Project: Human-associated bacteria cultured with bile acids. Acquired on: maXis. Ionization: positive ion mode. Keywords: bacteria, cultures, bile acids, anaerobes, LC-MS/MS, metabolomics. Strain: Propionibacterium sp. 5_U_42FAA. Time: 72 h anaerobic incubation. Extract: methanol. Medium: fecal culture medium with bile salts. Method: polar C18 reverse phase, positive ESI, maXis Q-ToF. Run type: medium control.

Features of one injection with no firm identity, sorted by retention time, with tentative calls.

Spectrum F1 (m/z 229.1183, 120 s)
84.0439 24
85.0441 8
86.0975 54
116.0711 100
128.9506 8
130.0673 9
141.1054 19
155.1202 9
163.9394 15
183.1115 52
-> Assigned ions: 116.0711 C5H10NO2+, 84.0439 C4H6NO+. The ion is C10H17N2O4+.

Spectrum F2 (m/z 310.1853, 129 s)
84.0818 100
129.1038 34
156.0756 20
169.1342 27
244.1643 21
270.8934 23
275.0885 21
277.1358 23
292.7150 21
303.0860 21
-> Low-mass fragments fit 169.1342 C9H17N2O+.

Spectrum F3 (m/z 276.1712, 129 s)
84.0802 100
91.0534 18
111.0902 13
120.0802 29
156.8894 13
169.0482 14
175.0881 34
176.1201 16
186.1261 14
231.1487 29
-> Precursor loses CH3NO to 231.1487. Fragment formulas: 231.1487 C14H19N2O+, 120.0802 C8H10N+, 91.0534 C7H7+, 84.0802 C5H10N+. Tentative composition C15H22N3O2+. Estimated probability 0.60.

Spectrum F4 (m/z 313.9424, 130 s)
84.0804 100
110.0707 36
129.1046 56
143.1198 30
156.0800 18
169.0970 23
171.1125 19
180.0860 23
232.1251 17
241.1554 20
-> Low-mass fragments fit 110.0707 C5H8N3+, 84.0804 C5H10N+. Commonly read as 110.0707 (histidine immonium), 84.0804 (lysine or pipecolate immonium), though other structures fit.

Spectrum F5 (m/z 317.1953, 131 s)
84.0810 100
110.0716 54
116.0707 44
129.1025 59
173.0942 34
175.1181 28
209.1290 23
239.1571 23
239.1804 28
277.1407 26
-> Low-mass fragments fit 129.1025 C6H13N2O+, 116.0707 C5H10NO2+, 84.0810 C5H10N+. Commonly read as 84.0810 (lysine or pipecolate immonium), though other structures fit.

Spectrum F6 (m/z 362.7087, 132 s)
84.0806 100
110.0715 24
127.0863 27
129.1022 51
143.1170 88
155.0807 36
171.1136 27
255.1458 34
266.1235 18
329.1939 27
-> Low-mass fragments fit 84.0806 C5H10N+. Commonly read as 84.0806 (lysine or pipecolate immonium), though other structures fit.

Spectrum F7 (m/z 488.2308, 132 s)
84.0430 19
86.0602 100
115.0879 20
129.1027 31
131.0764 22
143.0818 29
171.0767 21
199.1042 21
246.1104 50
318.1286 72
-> Tentative composition C24H34N5O4S+. A better scan would help confirm this. Estimated probability 0.70.
Possible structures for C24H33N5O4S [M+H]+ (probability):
  Cc1ncsc1-c1ccc(CNC(=O)C2CC(O)CN2C(=O)C(NC(=O)CN)C(C)(C)C)cc1, p=0.31
  none of these, p=0.69

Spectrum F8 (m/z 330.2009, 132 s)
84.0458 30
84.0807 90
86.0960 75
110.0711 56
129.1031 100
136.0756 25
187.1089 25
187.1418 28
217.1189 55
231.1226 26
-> Tentative composition C15H28N3O5+. A better scan would help confirm this. Estimated probability 0.74.
Possible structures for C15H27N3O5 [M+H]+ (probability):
  Leu-Pro-Thr, CC(C)CC(N)C(=O)N1CCCC1C(=O)NC(C(=O)O)C(C)O, p=0.14
  Ile-Pro-Thr, CCC(C)C(N)C(=O)N1CCCC1C(=O)NC(C(=O)O)C(C)O, p=0.07
  none of these, p=0.79
